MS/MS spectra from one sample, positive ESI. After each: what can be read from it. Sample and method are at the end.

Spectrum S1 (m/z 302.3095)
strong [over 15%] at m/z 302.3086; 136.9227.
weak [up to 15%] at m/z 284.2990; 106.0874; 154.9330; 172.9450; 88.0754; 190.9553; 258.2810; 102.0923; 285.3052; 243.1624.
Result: The ion is C18H40NO2+. This scan alone may not settle the call. Retention time: 6.0 min.

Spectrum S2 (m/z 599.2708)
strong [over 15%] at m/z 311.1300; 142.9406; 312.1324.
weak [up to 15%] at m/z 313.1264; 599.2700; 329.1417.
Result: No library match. Tentative formulas, best first: C28H48NaO8S2+ (100% of fragment height). Retention time: 6.0 min.

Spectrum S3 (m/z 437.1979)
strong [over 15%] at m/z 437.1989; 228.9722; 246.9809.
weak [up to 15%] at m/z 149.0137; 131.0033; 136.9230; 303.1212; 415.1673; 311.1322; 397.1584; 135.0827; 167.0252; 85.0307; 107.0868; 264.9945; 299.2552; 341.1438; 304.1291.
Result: Ion formula probably C24H30NaO6+. This scan alone may not settle the call. Retention time: 6.1 min.

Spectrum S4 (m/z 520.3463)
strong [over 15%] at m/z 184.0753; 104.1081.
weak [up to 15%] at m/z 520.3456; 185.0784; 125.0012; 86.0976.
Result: C26H51NO7P+; most likely C26H50NO7P as [M+H]+. No structure assigned. Class: Glycerophospholipids. Retention time: 6.4 min.
Assigned peaks: 86.0976 = C5H12N+; 104.1081 = C5H14NO+; 125.0012 = C2H6O4P+; 520.3456 = C26H51NO7P+ (precursor)

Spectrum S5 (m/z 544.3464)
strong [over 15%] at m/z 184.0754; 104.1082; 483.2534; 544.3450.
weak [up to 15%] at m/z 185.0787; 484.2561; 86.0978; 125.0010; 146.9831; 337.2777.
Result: Tentatively the lipid LPC 20:4 (C28H50NO7P, [M+H]+). This scan alone may not settle the call. Retention time: 6.4 min.
Assigned peaks: 86.0978 = C5H12N+; 104.1082 = C5H14NO+; 125.0010 = C2H6O4P+; 146.9831 = C4H4O4P+; 337.2777 = C21H37O3+; 544.3450 = C28H51NO7P+ (precursor)

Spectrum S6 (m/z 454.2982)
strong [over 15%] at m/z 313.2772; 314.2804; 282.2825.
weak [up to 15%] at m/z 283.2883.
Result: Likely the lipid LPE 16:0 (C21H44NO7P, [M+H]+). Retention time: 6.5 min.
Assigned peaks: 282.2825 = C18H36NO+ loss of C3H9O6P; 313.2772 = C19H37O3+ loss of C2H8NO4P

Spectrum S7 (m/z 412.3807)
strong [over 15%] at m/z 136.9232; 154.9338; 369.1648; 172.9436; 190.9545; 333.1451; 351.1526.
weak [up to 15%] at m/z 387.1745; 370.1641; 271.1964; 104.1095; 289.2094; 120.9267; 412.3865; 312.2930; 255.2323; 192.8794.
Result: Ion formula probably C25H50NO3+. This scan alone may not settle the call. Some main peaks are unassigned, so the spectrum may be mixed. Retention time: 6.6 min.

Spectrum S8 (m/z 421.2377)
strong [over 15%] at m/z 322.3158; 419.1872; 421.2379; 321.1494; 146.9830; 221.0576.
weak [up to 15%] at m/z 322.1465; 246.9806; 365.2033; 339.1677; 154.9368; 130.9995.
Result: Ion formula probably C18H39NaO7P+. Some main peaks are unassigned, so the spectrum may be mixed. Retention time: 6.8 min.

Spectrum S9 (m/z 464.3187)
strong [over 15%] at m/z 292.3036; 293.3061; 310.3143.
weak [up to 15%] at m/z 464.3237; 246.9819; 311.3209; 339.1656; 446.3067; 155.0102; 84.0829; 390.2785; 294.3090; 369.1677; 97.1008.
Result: C23H47NO6P+; most likely C23H46NO6P as [M+H]+. No structure assigned. Retention time: 6.8 min.

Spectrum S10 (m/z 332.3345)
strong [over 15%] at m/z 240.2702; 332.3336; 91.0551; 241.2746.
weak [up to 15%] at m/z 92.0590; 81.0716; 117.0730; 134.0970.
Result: Tentatively Benzyl-dimethyl-tetradecylammonium, CCCCCCCCCCCCCC[N+](C)(C)Cc1ccccc1 or a related isomer (C23H42N, [M]+). Retention time: 6.9 min.
Candidates, with the chance of each: Benzyl-dimethyl-tetradecylammonium, CCCCCCCCCCCCCC[N+](C)(C)Cc1ccccc1 as [M]+ 0.36; N-benzylhexadecan-1-amine, CCCCCCCCCCCCCCCCNCc1ccccc1 as [M+H]+ 0.03; none of these 0.61
Assigned peaks: 81.0716 = C6H9+; 91.0551 = C7H7+; 134.0970 = C9H12N+ loss of C14H30; 240.2702 = C16H34N+ loss of C7H8; 332.3336 = C23H42N+ (precursor)

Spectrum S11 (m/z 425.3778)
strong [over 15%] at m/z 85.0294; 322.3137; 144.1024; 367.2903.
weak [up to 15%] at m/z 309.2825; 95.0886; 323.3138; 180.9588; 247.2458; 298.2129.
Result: Ion formula probably C25H49N2O3+. This scan alone may not settle the call. Retention time: 6.9 min.
Candidates for C25H48N2O3 [M+H]+, with the chance of each: CCCCCCCCC=CCCCCCCCC(=O)NCCC[N+](C)(C)CC(=O)[O-] 0.48; none of these 0.52
Assigned peaks: 85.0294 = C4H5O2+; 144.1024 = C7H14NO2+; 309.2825 = C20H37O2+ loss of C5H12N2O; 322.3137 = C21H40NO+ loss of C4H9NO2

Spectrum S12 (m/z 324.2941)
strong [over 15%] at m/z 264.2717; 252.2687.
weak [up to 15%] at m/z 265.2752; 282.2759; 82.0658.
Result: Tentatively the lipid Cer 20:1;O2 (C20H39NO3, [M+H-H2O]+). This scan alone may not settle the call. Retention time: 7.1 min.
Assigned peaks: 82.0658 = C5H8N+; 252.2687 = C17H34N+ loss of C3H4O2; 264.2717 = C18H34N+ loss of C2H4O2; 282.2759 = C18H36NO+ loss of C2H2O

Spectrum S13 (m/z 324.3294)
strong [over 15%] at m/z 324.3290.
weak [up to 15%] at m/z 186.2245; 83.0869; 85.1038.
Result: The ion is C21H42NO+. This scan alone may not settle the call. Retention time: 7.2 min.

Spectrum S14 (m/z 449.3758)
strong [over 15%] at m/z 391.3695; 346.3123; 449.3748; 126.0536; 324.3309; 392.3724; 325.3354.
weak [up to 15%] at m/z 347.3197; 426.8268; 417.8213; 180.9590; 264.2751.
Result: Tentatively carboxymethyl-dimethyl-[3-(octadecanoylamino)propyl]azanium, CCCCCCCCCCCCCCCCCC(=O)NCCC[N+](C)(C)CC(=O)[O-] or a related isomer (C25H50N2O3, [M+Na]+). Class: Carboxylic acids and derivatives. Retention time: 7.2 min.
Candidates for C25H50N2O3 [M+Na]+, with the chance of each: carboxymethyl-dimethyl-[3-(octadecanoylamino)propyl]azanium, CCCCCCCCCCCCCCCCCC(=O)NCCC[N+](C)(C)CC(=O)[O-] 0.55; CC(C)CCCCCCCCCCCCCCC(=O)NCCC[N+](C)(C)CC(=O)[O-] 0.05; none of these 0.40

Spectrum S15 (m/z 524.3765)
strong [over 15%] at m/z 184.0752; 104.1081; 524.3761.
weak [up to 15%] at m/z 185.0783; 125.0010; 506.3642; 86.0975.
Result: The ion is C26H55NO7P+. Class: Glycerophospholipids. This scan alone may not settle the call. Retention time: 7.3 min.
Assigned peaks: 86.0975 = C5H12N+; 104.1081 = C5H14NO+; 125.0010 = C2H6O4P+; 506.3642 = C26H53NO6P+ loss of H2O; 524.3761 = C26H55NO7P+ (precursor)

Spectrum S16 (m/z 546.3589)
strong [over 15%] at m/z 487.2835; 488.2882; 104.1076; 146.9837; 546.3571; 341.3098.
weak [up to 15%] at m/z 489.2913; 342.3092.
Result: Tentatively the lipid LPC 18:0 (C26H54NO7P, [M+Na]+). Retention time: 7.3 min.
Assigned peaks: 104.1076 = C5H14NO+; 146.9837 = C4H4O4P+; 487.2835 = C23H45NaO7P+ loss of C3H9N; 546.3571 = C26H54NNaO7P+ (precursor)

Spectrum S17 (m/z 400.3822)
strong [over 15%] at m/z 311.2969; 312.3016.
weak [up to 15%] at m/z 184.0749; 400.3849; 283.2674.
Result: Ion formula probably C24H50NO3+. Retention time: 7.4 min.
Candidates for C24H50NO3 [M]+, with the chance of each: 2-hydroxyethyl-dimethyl-(2-octadecanoyloxyethyl)azanium, CCCCCCCCCCCCCCCCCC(=O)OCC[N+](C)(C)CCO 0.45; none of these 0.55
Assigned peaks: 311.2969 = C20H39O2+ loss of C4H11NO

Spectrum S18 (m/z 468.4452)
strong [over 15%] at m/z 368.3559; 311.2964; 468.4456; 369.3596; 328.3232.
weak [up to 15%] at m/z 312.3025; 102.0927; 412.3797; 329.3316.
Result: Tentatively CCCCCCCCCCCCCCCCCC(=O)OCCN1C(C)(C)CC(O)CC1(C)C or a related isomer (C29H57NO3, [M+H]+). Retention time: 7.6 min.
Candidates for C29H57NO3 [M+H]+, with the chance of each: CCCCCCCCCCCCCCCCCC(=O)OCCN1C(C)(C)CC(O)CC1(C)C 0.68; none of these 0.32
Assigned peaks: 102.0927 = C5H12NO+; 311.2964 = C20H39O2+ loss of C9H19NO; 328.3232 = C20H42NO2+ loss of C9H16O; 368.3559 = C23H46NO2+ loss of C6H12O; 412.3797 = C25H50NO3+ loss of C4H8; 468.4456 = C29H58NO3+ (precursor)

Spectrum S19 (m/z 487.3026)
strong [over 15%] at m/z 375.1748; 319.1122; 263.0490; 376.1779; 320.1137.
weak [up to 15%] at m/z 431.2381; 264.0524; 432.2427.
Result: Tentatively CC(C)(C)c1cc2c(c(C(C)(C)C)c1)OP(=O)(O)Oc1c(cc(C(C)(C)C)cc1C(C)(C)C)C2 (C29H43O4P, [M+H]+). Class: Organic phosphoric acids and derivatives. Retention time: 7.6 min.
Candidates for C29H43O4P [M+H]+, with the chance of each: CC(C)(C)c1cc2c(c(C(C)(C)C)c1)OP(=O)(O)Oc1c(cc(C(C)(C)C)cc1C(C)(C)C)C2 0.58; none of these 0.42
Assigned peaks: 319.1122 = C17H20O4P+ loss of C12H24; 375.1748 = C21H28O4P+ loss of C8H16; 431.2381 = C25H36O4P+ loss of C4H8

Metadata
Organism: Homo sapiens
Acquired on: maXis
Time: time point 8
Treatment: after tooth brushing
Material: saliva
Extract: methanol
Title: SEED - Saliva Metabolomics
